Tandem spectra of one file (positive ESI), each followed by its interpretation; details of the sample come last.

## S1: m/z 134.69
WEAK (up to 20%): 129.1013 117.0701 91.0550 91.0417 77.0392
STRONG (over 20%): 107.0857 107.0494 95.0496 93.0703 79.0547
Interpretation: Not annotated. Retention 360 s.

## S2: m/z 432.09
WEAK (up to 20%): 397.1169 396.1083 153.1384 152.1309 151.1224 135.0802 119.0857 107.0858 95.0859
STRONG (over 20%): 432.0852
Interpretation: Low-mass fragments fit 153.1384 C9H17N2+, 151.1224 C9H15N2+, 119.0857 C9H11+, 107.0858 C8H11+, 95.0859 C7H11+. Retention 361 s.

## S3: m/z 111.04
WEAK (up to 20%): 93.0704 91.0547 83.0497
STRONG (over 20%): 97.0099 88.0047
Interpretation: Unassigned. Retention 364 s.

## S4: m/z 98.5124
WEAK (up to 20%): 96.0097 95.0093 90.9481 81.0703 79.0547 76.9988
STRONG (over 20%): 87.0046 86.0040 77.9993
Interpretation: Unassigned. Retention 367 s.

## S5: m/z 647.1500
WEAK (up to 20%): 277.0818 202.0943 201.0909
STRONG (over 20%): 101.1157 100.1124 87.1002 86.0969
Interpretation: Low-mass fragments fit 100.1124 C6H14N+, 86.0969 C5H12N+. Retention 369 s.

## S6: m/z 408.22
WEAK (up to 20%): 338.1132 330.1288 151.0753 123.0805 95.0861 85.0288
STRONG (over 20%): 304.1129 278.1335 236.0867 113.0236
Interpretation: Low-mass fragments fit 123.0805 C8H11O+, 113.0236 C5H5O3+, 95.0861 C7H11+, 85.0288 C4H5O2+. Retention 370 s.

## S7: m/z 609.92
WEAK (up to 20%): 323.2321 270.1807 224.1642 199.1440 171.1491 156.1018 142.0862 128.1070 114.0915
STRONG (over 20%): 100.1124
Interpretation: Low-mass fragments fit 156.1018 C8H14NO2+, 142.0862 C7H12NO2+, 128.1070 C7H14NO+, 114.0915 C6H12NO+, 100.1124 C6H14N+. Retention 375 s.

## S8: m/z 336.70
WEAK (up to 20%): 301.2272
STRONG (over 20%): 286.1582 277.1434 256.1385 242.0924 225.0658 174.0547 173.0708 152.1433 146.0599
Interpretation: Unassigned. Retention 377 s.

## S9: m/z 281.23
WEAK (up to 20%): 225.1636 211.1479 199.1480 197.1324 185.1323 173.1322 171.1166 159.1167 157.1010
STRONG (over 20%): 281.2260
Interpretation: Not annotated. Retention 377 s.

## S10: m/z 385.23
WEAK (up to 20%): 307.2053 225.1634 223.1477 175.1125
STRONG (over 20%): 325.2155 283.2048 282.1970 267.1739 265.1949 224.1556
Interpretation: Not annotated. Retention 378 s.

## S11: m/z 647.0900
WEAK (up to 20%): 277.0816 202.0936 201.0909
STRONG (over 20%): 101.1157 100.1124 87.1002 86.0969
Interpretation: Low-mass fragments fit 100.1124 C6H14N+, 86.0969 C5H12N+. Retention 378 s.

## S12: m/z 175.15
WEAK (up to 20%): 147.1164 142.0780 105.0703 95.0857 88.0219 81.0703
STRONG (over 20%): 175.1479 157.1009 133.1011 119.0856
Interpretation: Low-mass fragments fit 133.1011 C10H13+, 119.0856 C9H11+, 105.0703 C8H9+, 95.0857 C7H11+, 81.0703 C6H9+. Retention 380 s.

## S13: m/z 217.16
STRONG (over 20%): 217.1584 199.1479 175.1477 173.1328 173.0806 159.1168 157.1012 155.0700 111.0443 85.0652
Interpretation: Low-mass fragments fit 173.1328 C13H17+, 159.1168 C12H15+, 157.1012 C12H13+, 85.0652 C5H9O+. Retention 381 s.

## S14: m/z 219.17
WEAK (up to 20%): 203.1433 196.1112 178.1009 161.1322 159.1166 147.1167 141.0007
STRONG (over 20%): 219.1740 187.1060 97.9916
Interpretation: Unassigned. Retention 382 s.

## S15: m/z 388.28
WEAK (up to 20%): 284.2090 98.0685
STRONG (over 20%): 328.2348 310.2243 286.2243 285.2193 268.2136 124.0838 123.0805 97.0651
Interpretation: Low-mass fragments fit 123.0805 C8H11O+, 97.0651 C6H9O+. Retention 387 s.

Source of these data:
Mass spectrometer: Q Exactive
Material: mixture of 137 standard compounds
Dose: 10 uM
Run type: standard
Method: Q Exactive
Dataset: 137 Standarts QE No Background
Repository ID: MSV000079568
